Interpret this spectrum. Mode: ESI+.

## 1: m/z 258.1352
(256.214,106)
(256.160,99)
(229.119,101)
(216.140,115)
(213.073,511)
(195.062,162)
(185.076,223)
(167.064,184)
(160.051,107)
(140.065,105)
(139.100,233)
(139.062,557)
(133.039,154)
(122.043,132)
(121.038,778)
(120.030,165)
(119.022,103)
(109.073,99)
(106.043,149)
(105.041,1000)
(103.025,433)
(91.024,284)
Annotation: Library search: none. No confident formula. Eluted at 0.3 min.

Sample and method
Organism: Moorena bouillonii
MS platform: impact HD
Study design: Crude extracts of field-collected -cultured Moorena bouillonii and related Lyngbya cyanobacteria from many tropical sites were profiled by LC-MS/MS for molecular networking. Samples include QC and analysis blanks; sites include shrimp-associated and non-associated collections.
Setting: Guam
Extract: dichloromethane-methanol (2:1)
Shrimp association: shrimp
Material: cyanobacterial biomass
Latitude and longitude as deposited: 13.44 N, 144.63 E
Data set: Moorena bouillonii extracts
Accession: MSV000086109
